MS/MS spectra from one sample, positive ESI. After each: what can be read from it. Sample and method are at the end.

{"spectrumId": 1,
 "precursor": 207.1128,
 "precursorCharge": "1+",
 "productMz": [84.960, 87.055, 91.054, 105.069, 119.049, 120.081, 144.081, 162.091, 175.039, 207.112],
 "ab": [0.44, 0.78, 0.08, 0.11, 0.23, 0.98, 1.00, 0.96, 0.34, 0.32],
 "annotation": ["", "C3H7N2O+", "C7H7+", "C8H9+", "C8H7O+ loss of C3H8N2O", "C8H10N+ loss of C3H5NO2", "C10H10N+ loss of CH5NO2", "C10H12NO+ loss of CH3NO", "", "C11H15N2O2+ (precursor)"]}
Assignment: C11H15N2O2+; most likely C11H14N2O2 as [M+H]+. No structure assigned. RT 3.0 min.
Chance of each structure for C11H14N2O2 [M+H]+: NC(=O)C1COC(c2ccccc2)CN1 (in silico), p=14% | other, p=86%

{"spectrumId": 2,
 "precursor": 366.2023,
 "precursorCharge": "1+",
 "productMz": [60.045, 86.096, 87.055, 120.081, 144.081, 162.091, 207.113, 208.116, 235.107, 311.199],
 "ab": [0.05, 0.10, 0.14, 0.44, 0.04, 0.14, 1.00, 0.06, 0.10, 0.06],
 "annotation": ["C2H6NO+", "C5H12N+", "C3H7N2O+", "C8H10N+", "C10H10N+", "C10H12NO+", "C11H15N2O2+", "", "C12H15N2O3+", ""]}
Assignment: C18H28N3O5+; most likely C18H27N3O5 as [M+H]+. No structure assigned. Class: Polypeptides. RT 3.0 min.
Chance of each structure for C18H27N3O5 [M+H]+: Ser-Phe-Leu, CC(C)CC(NC(=O)C(Cc1ccccc1)NC(=O)C(N)CO)C(=O)O, p=20% | Ser-Phe-Ile, CCC(C)C(NC(=O)C(Cc1ccccc1)NC(=O)C(N)CO)C(=O)O, p=14% | other, p=66%

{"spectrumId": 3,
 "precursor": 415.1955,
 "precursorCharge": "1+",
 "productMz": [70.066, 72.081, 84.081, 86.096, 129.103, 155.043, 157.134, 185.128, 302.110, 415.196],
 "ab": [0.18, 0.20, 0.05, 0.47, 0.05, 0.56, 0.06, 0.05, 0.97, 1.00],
 "annotation": ["C4H8N+", "C4H10N+", "C5H10N+", "C5H12N+", "C6H13N2O+", "C4H8N2NaO3+", "C8H17N2O+", "C9H17N2O2+", "C13H17N3NaO4+", "C19H28N4NaO5+ (precursor)"]}
Assignment: C19H28N4NaO5+; most likely C19H28N4O5 as [M+Na]+. No structure assigned. Class: Polypeptides. RT 3.0 min.

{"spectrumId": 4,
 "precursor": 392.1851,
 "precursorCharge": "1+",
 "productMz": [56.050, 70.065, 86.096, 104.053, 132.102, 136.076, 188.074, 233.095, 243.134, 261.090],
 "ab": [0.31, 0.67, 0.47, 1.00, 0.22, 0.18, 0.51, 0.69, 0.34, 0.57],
 "annotation": ["C3H6N+", "C4H8N+", "C5H12N+", "C4H10NS+", "C6H14NO2+", "C8H10NO+", "C8H14NO2S+", "C9H17N2O3S+", "C11H19N2O4+", "C10H17N2O4S+"]}
Assignment: Tentatively Met-Glu-Leu, CSCCC(N)C(=O)NC(CCC(=O)O)C(=O)NC(CC(C)C)C(=O)O or a related isomer (C16H29N3O6S, [M+H]+). RT 2.6 min.
Chance of each structure for C16H29N3O6S [M+H]+: Met-Glu-Leu, CSCCC(N)C(=O)NC(CCC(=O)O)C(=O)NC(CC(C)C)C(=O)O, p=8% | Met-Glu-Ile, CCC(C)C(NC(=O)C(CCC(=O)O)NC(=O)C(N)CCSC)C(=O)O, p=6% | other, p=86%

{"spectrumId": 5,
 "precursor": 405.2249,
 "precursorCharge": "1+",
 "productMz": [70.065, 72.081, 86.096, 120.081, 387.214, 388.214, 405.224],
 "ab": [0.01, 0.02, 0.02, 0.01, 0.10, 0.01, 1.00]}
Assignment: Mass differences fit H2O to 387.214. Small ions: 120.081 C8H10N+, 86.096 C5H12N+, 72.081 C4H10N+, 70.065 C4H8N+. RT 3.0 min.

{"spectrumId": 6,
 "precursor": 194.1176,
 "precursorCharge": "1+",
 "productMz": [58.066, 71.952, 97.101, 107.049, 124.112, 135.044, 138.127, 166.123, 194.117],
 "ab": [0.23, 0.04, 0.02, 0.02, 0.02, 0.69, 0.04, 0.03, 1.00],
 "annotation": ["C3H8N+", "", "", "", "", "C8H7O2+ loss of C3H9N", "C9H16N+ loss of C2O2", "C10H16NO+ loss of CO", "C11H16NO2+ (precursor)"]}
Assignment: Tentatively (4-carboxyphenyl)methyl-trimethylazanium, C[N+](C)(C)Cc1ccc(C(=O)O)cc1 (C11H16NO2, [M]+). RT 3.0 min.
Chance of each structure for C11H16NO2 [M]+: (4-carboxyphenyl)methyl-trimethylazanium, C[N+](C)(C)Cc1ccc(C(=O)O)cc1, p=57% | (3-carboxyphenyl)methyl-trimethylazanium, C[N+](C)(C)Cc1cccc(C(=O)O)c1, p=6% | other, p=37%

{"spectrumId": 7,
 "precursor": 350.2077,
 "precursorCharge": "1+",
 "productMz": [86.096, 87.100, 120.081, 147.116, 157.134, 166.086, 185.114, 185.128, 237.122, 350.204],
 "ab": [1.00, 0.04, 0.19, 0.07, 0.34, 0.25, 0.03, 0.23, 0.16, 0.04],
 "annotation": ["C5H12N+", "", "C8H10N+", "C11H15+", "C8H17N2O+", "C9H12NO2+", "", "C9H17N2O2+", "", "C18H28N3O4+ (precursor)"]}
Assignment: Likely Ile-Ala-Phe, CCC(C)C(N)C(=O)NC(C)C(=O)NC(Cc1ccccc1)C(=O)O or a close isomer (C18H27N3O4, [M+H]+). Class: Polypeptides. RT 2.9 min.
Chance of each structure for C18H27N3O4 [M+H]+: Ile-Ala-Phe, CCC(C)C(N)C(=O)NC(C)C(=O)NC(Cc1ccccc1)C(=O)O, p=73% | Leu-Ala-Phe, CC(C)CC(N)C(=O)NC(C)C(=O)NC(Cc1ccccc1)C(=O)O, p=6% | other, p=21%

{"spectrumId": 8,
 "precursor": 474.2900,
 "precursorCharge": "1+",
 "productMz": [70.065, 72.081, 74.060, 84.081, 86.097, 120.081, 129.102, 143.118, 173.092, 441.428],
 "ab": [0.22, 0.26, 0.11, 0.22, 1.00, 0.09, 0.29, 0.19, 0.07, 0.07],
 "annotation": ["C4H8N+", "C4H10N+", "C3H8NO+", "C5H10N+", "C5H12N+", "C8H10N+", "C6H13N2O+", "C7H15N2O+", "C7H13N2O3+", ""]}
Assignment: Best ion formula, uncertain: C21H40N5O7+. This scan alone may not settle the call. RT 2.8 min.

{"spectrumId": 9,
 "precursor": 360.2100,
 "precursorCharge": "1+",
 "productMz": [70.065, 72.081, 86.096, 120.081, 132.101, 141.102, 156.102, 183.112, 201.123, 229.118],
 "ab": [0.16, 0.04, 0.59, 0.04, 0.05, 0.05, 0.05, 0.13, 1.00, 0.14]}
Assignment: Small ions: 86.096 C5H12N+, 70.065 C4H8N+. Possible markers: 86.096 (leucine or isoleucine immonium), 70.065 (proline immonium). RT 2.8 min.

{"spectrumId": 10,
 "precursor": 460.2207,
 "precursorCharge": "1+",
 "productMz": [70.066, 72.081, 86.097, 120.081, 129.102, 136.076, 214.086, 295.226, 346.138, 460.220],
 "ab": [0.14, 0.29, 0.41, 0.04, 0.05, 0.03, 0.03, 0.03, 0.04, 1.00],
 "annotation": ["C4H8N+", "C4H10N+", "C5H12N+", "C8H10N+", "C6H13N2O+", "C8H10NO+", "C13H12NO2+", "", "", "C25H31N3NaO4+ (precursor)"]}
Assignment: Best ion formula, uncertain: C25H31N3NaO4+. This scan alone may not settle the call. RT 3.0 min.
Chance of each structure for C25H31N3O4 [M+Na]+: Dicoumaroyl Spermidine, O=C(C=Cc1ccc(O)cc1)NCCCCNCCCNC(=O)C=Cc1ccc(O)cc1, p=9% | O=C1CC(c2ccc(O)cc2)NCCCN(C(=O)C=Cc2ccc(O)cc2)CCCCN1, p=8% | Lunarine, O=C1CCC23C=CC(=O)NCCCCNCCCNC(=O)C=Cc4ccc(c2c4)OC3C1, p=5% | other, p=78%

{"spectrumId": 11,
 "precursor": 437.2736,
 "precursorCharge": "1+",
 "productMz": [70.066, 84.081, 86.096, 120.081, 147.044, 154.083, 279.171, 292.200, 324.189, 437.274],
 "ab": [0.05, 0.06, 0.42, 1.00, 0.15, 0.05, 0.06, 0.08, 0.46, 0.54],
 "annotation": ["C4H8N+", "C5H10N+", "C5H12N+", "C8H10N+", "C9H7O2+", "C6H13NNaO2+", "", "C14H27N3NaO2+", "C14H27N3NaO4+", "C20H38N4NaO5+ (precursor)"]}
Assignment: C20H38N4NaO5+; most likely C20H38N4O5 as [M+Na]+. No structure assigned. This scan alone may not settle the call. RT 3.1 min.

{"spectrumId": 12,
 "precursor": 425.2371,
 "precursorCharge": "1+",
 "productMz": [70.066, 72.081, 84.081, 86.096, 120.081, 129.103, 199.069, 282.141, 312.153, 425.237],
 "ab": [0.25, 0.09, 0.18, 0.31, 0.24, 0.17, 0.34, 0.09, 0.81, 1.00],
 "annotation": ["C4H8N+", "C4H10N+", "C5H10N+", "C5H12N+", "C8H10N+", "C6H13N2O+", "C6H12N2NaO4+", "C11H21N3NaO4+", "C12H23N3NaO5+", "C18H34N4NaO6+ (precursor)"]}
Assignment: Best ion formula, uncertain: C18H34N4NaO6+. This ion alone may not settle the call. RT 2.7 min.

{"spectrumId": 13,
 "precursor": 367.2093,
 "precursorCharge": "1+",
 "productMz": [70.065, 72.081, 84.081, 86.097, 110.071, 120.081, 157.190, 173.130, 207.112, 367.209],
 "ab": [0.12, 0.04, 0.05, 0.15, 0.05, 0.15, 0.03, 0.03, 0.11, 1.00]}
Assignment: Small ions: 120.081 C8H10N+, 110.071 C5H8N3+, 86.097 C5H12N+, 84.081 C5H10N+, 72.081 C4H10N+, 70.065 C4H8N+. Possible markers: 120.081 (phenylalanine immonium), 110.071 (histidine immonium), 86.097 (leucine or isoleucine immonium). RT 2.9 min.

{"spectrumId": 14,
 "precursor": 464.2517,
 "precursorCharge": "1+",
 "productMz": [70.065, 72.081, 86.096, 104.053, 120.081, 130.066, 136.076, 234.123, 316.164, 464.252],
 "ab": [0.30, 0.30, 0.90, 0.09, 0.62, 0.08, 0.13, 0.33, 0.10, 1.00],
 "annotation": ["C4H8N+", "C4H10N+", "C5H12N+", "", "C8H10N+", "C9H8N+", "C8H10NO+", "C12H16N3O2+", "", "C25H35N3NaO4+ (precursor)"]}
Assignment: C25H35N3NaO4+; most likely C25H35N3O4 as [M+Na]+. No structure assigned. This ion alone may not settle the call. RT 2.8 min.

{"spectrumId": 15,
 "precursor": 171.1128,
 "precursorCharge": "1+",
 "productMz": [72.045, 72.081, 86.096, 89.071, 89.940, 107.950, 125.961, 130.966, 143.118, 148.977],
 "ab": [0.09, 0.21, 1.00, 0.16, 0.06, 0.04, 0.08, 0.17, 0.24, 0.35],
 "annotation": ["C3H6NO+ loss of C5H9NO", "C4H10N+ loss of C4H5NO2", "C5H12N+ loss of C3H3NO2", "C3H9N2O+ loss of C5H6O", "", "", "", "", "C7H15N2O+ loss of CO", ""]}
Assignment: C8H15N2O2+; most likely C8H14N2O2 as [M+H]+. No structure assigned. RT 2.8 min.
Chance of each structure for C8H14N2O2 [M+H]+: 2-methyl-5-propan-2-yl-2,5-dihydropyrazine-3,6-diol, CC1N=C(O)C(C(C)C)N=C1O, p=10% | 3-(2-methylpropyl)piperazine-2,5-dione, CC(C)CC1NC(=O)CNC1=O, p=4% | other, p=86%

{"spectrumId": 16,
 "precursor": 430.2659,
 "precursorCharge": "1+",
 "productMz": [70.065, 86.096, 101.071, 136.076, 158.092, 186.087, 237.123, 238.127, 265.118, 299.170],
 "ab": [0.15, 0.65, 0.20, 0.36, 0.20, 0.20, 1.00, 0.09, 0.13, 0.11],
 "annotation": ["C4H8N+", "C5H12N+", "C4H9N2O+", "C8H10NO+", "C6H12N3O2+", "C7H12N3O3+", "C12H17N2O3+", "", "", ""]}
Assignment: C19H36N5O6+; most likely C19H35N5O6 as [M+H]+. No structure assigned. This ion alone may not settle the call. RT 2.7 min.

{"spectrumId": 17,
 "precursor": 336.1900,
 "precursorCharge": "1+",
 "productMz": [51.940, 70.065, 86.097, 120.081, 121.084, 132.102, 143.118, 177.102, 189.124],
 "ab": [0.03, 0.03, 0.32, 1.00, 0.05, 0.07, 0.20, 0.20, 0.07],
 "annotation": ["", "", "C5H12N+", "C8H10N+", "", "C6H14NO2+", "C7H15N2O+", "C10H13N2O+", "C8H17N2O3+"]}
Assignment: Tentatively Gly-Leu-Phe, CC(C)CC(NC(=O)CN)C(=O)NC(Cc1ccccc1)C(=O)O or a related isomer (C17H25N3O4, [M+H]+). RT 3.0 min.
Chance of each structure for C17H25N3O4 [M+H]+: Gly-Leu-Phe, CC(C)CC(NC(=O)CN)C(=O)NC(Cc1ccccc1)C(=O)O, p=29% | Gly-Phe-Leu, CC(C)CC(NC(=O)C(Cc1ccccc1)NC(=O)CN)C(=O)O, p=5% | Gly-Phe-Ile, CCC(C)C(NC(=O)C(Cc1ccccc1)NC(=O)CN)C(=O)O, p=5% | Gly-Ile-Phe, CCC(C)C(NC(=O)CN)C(=O)NC(Cc1ccccc1)C(=O)O, p=5% | other, p=56%

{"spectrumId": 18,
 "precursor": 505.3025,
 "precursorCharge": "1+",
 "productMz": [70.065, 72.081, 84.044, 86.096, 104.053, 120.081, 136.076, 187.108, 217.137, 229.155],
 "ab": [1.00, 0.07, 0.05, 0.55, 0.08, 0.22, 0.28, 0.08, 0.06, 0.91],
 "annotation": ["C4H8N+", "C4H10N+", "C4H6NO+", "C5H12N+", "", "C8H10N+", "C8H10NO+", "C8H15N2O3+", "", "C11H21N2O3+"]}
Assignment: Tentatively CCC(C)C(NC(=O)C1CCCN1C(=O)C(NC(=O)C(N)Cc1ccc(O)cc1)C(C)CC)C(=O)O or a related isomer (C26H40N4O6, [M+H]+). RT 3.1 min.

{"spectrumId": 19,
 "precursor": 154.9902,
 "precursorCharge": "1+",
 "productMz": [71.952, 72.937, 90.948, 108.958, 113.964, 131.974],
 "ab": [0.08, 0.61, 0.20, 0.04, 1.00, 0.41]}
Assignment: Likely inorganic or metal-containing ion. RT 3.1 min.

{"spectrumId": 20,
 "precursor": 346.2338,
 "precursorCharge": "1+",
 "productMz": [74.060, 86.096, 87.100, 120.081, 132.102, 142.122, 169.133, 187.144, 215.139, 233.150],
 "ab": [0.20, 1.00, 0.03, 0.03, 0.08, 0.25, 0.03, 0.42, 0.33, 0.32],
 "annotation": ["C3H8NO+", "C5H12N+", "", "", "C6H14NO2+", "C8H16NO+", "", "C9H19N2O2+", "C10H19N2O3+", "C10H21N2O4+"]}
Assignment: Tentatively Thr-Leu-Ile, CCC(C)C(NC(=O)C(CC(C)C)NC(=O)C(N)C(C)O)C(=O)O or a related isomer (C16H31N3O5, [M+H]+). Class: Polypeptides. RT 2.8 min.
Chance of each structure for C16H31N3O5 [M+H]+: Thr-Ile-Ile, CCC(C)C(NC(=O)C(NC(=O)C(N)C(C)O)C(C)CC)C(=O)O, p=13% | Thr-Ile-Leu, CCC(C)C(NC(=O)C(N)C(C)O)C(=O)NC(CC(C)C)C(=O)O, p=7% | Thr-Leu-Ile, CCC(C)C(NC(=O)C(CC(C)C)NC(=O)C(N)C(C)O)C(=O)O, p=5% | other, p=75%

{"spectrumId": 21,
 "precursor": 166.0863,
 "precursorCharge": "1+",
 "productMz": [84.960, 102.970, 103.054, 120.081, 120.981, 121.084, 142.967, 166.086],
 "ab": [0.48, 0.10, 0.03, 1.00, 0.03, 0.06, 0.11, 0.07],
 "annotation": ["", "", "", "C8H10N+ loss of CH2O2", "", "", "", "C9H12NO2+ (precursor)"]}
Assignment: Tentatively Phenylalanine, NC(Cc1ccccc1)C(=O)O (C9H11NO2, [M+H]+). RT 3.1 min.
Chance of each structure for C9H11NO2 [M+H]+: Phenylalanine, NC(Cc1ccccc1)C(=O)O, p=54% | other, p=46%

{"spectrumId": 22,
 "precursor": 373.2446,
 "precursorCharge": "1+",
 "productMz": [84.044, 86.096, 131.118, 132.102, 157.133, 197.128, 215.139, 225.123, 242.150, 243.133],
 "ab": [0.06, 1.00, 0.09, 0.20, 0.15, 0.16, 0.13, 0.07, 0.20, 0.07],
 "annotation": ["C4H6NO+", "C5H12N+", "C6H15N2O+", "C6H14NO2+", "C8H17N2O+", "C10H17N2O2+", "C10H19N2O3+", "C11H17N2O3+", "C11H20N3O3+", "C11H19N2O4+"]}
Assignment: Tentatively Gln-Leu-Ile, CCC(C)C(NC(=O)C(CC(C)C)NC(=O)C(N)CCC(N)=O)C(=O)O or a related isomer (C17H32N4O5, [M+H]+). RT 2.7 min.

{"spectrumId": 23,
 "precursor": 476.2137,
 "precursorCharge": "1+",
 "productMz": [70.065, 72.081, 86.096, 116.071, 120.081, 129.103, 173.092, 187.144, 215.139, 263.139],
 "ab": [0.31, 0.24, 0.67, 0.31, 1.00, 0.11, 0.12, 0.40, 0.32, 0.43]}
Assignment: Small ions: 173.092 C7H13N2O3+, 129.103 C6H13N2O+, 120.081 C8H10N+, 116.071 C5H10NO2+, 86.096 C5H12N+, 72.081 C4H10N+, 70.065 C4H8N+. Possible markers: 120.081 (phenylalanine immonium), 86.096 (leucine or isoleucine immonium), 70.065 (proline immonium). Candidate ion formulas, none certain: C22H30N5O7+ 0.13. RT 3.1 min.

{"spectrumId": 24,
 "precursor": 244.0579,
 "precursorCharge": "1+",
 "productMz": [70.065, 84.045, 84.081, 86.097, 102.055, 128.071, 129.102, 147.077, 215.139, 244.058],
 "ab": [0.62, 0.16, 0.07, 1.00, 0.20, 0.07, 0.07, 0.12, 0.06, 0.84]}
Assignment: Composition C11H11NNaO4+; not identified further. This ion alone may not settle the call. RT 2.8 min.

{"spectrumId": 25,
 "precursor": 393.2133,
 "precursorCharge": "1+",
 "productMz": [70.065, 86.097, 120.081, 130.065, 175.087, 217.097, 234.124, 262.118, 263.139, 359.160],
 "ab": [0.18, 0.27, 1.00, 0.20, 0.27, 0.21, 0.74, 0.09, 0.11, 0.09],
 "annotation": ["C4H8N+", "C5H12N+", "C8H10N+", "C9H8N+", "C10H11N2O+", "C12H13N2O2+", "C12H16N3O2+", "C13H16N3O3+", "C14H19N2O3+", ""]}
Assignment: Tentatively Asn-Phe-Leu, CC(C)CC(NC(=O)C(Cc1ccccc1)NC(=O)C(N)CC(N)=O)C(=O)O or a related isomer (C19H28N4O5, [M+H]+). RT 3.0 min.
Chance of each structure for C19H28N4O5 [M+H]+: Asn-Phe-Leu, CC(C)CC(NC(=O)C(Cc1ccccc1)NC(=O)C(N)CC(N)=O)C(=O)O, p=32% | Asn-Phe-Ile, CCC(C)C(NC(=O)C(Cc1ccccc1)NC(=O)C(N)CC(N)=O)C(=O)O, p=9% | other, p=59%

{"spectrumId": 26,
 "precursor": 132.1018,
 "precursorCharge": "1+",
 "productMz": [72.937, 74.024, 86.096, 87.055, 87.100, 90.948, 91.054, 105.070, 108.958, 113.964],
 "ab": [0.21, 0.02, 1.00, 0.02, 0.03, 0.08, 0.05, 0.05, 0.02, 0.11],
 "annotation": ["", "", "C5H12N+ loss of CH2O2", "", "", "", "", "", "", ""]}
Assignment: Tentatively Isoleucine, CCC(C)C(N)C(=O)O or a related isomer (C6H13NO2, [M+H]+). Class: Carboxylic acids and derivatives. RT 2.8 min.
Chance of each structure for C6H13NO2 [M+H]+: Isoleucine, CCC(C)C(N)C(=O)O, p=50% | Leucine, CC(C)CC(N)C(=O)O, p=6% | other, p=44%

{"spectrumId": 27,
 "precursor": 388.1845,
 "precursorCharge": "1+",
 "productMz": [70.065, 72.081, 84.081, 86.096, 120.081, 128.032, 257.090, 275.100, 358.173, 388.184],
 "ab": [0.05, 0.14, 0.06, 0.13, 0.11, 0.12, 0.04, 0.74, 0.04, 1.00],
 "annotation": ["C4H8N+", "C4H10N+", "C5H10N+", "C5H12N+", "C8H10N+", "C3H7NNaO3+", "C12H14N2NaO3+", "C12H16N2NaO4+", "C17H25N3NaO4+ loss of CH2O", "C18H27N3NaO5+ (precursor)"]}
Assignment: Tentatively Ser-Leu-Phe, CC(C)CC(NC(=O)C(N)CO)C(=O)NC(Cc1ccccc1)C(=O)O or a related isomer (C18H27N3O5, [M+Na]+). Class: Polypeptides. This ion alone may not settle the call. RT 3.0 min.

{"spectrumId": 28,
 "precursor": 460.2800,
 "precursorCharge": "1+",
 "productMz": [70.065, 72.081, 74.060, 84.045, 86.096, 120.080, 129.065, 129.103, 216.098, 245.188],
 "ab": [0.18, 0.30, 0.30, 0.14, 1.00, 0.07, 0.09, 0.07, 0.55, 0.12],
 "annotation": ["C4H8N+", "C4H10N+", "C3H8NO+", "C4H6NO+", "C5H12N+", "C8H10N+", "C5H9N2O2+", "C6H13N2O+", "C8H14N3O4+", "C15H23N3+•"]}
Assignment: Best ion formula, uncertain: C25H38N3O5+. This ion alone may not settle the call. RT 2.7 min.

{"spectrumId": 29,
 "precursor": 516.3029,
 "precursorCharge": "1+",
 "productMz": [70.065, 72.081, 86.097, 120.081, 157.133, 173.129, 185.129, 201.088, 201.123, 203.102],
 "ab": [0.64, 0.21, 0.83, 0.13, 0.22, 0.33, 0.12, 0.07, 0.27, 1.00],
 "annotation": ["C4H8N+", "C4H10N+", "C5H12N+", "C8H10N+", "C8H17N2O+", "C8H17N2O2+", "C9H17N2O2+", "C8H13N2O4+", "C9H17N2O3+", "C8H15N2O4+"]}
Assignment: C23H42N5O8+; most likely C23H41N5O8 as [M+H]+. No structure assigned. RT 2.8 min.

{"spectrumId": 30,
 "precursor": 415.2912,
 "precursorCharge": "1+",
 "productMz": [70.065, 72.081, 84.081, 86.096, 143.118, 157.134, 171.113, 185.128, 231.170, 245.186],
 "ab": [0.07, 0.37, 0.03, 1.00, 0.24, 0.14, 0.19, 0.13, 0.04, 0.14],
 "annotation": ["C4H8N+", "C4H10N+", "", "C5H12N+", "C7H15N2O+", "C8H17N2O+", "C8H15N2O2+", "C9H17N2O2+", "C11H23N2O3+", "C12H25N2O3+"]}
Assignment: Tentatively CC(C)CC(NC(=O)C(CC(C)C)NC(=O)C(NC(=O)C(C)N)C(C)C)C(=O)O or a related isomer (C20H38N4O5, [M+H]+). Class: Polypeptides. RT 3.1 min.

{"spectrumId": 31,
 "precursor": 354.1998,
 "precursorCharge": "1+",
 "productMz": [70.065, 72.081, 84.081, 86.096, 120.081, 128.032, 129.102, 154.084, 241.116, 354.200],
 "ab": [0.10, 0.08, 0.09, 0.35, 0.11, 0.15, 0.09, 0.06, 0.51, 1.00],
 "annotation": ["C4H8N+", "C4H10N+", "C5H10N+", "C5H12N+", "C8H10N+", "C3H7NNaO3+", "C6H13N2O+", "C6H13NNaO2+", "C9H18N2NaO4+", "C15H29N3NaO5+ (precursor)"]}
Assignment: C15H29N3NaO5+; most likely C15H29N3O5 as [M+Na]+. No structure assigned. RT 2.7 min.

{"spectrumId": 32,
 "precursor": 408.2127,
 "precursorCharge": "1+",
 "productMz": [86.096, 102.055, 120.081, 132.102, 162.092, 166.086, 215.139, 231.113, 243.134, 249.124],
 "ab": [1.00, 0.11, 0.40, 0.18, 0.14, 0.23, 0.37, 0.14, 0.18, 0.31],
 "annotation": ["C5H12N+", "C4H8NO2+", "C8H10N+", "C6H14NO2+", "C10H12NO+", "C9H12NO2+", "C10H19N2O3+", "C13H15N2O2+", "C11H19N2O4+", "C13H17N2O3+"]}
Assignment: Tentatively Glu-Ile-Phe, CCC(C)C(NC(=O)C(N)CCC(=O)O)C(=O)NC(Cc1ccccc1)C(=O)O or a related isomer (C20H29N3O6, [M+H]+). Class: Polypeptides. RT 3.0 min.
Chance of each structure for C20H29N3O6 [M+H]+: Glu-Phe-Ile, CCC(C)C(NC(=O)C(Cc1ccccc1)NC(=O)C(N)CCC(=O)O)C(=O)O, p=10% | Glu-Ile-Phe, CCC(C)C(NC(=O)C(N)CCC(=O)O)C(=O)NC(Cc1ccccc1)C(=O)O, p=7% | other, p=83%

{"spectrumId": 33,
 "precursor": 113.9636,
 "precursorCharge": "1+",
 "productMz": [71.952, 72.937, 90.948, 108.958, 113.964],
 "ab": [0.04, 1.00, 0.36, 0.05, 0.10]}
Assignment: Probably not a sample metabolite as such: iron adduct ion, FeC2H4NO+. RT 2.8 min.

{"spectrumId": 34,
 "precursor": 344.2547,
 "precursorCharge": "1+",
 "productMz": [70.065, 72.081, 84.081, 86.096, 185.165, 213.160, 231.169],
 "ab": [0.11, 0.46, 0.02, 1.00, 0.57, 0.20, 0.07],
 "annotation": ["C4H8N+", "C4H10N+", "", "C5H12N+", "C10H21N2O+", "C11H21N2O2+", ""]}
Assignment: Tentatively Val-Leu-Ile, CCC(C)C(NC(=O)C(CC(C)C)NC(=O)C(N)C(C)C)C(=O)O or a related isomer (C17H33N3O4, [M+H]+). Class: Polypeptides. RT 2.9 min.
Chance of each structure for C17H33N3O4 [M+H]+: Val-Ile-Ile, CCC(C)C(NC(=O)C(NC(=O)C(N)C(C)C)C(C)CC)C(=O)O, p=6% | Val-Ile-Leu, CCC(C)C(NC(=O)C(N)C(C)C)C(=O)NC(CC(C)C)C(=O)O, p=4% | Val-Leu-Ile, CCC(C)C(NC(=O)C(CC(C)C)NC(=O)C(N)C(C)C)C(=O)O, p=3% | other, p=87%

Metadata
Source: Rattus
Mass spectrometer: Q Exactive
Preparation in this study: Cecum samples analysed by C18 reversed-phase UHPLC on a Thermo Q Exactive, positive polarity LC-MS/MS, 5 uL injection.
Material: cecum
Method: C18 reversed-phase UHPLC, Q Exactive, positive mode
Project: SEED - Rat Cecum
Keywords: SEED, CMI, rat, cecum
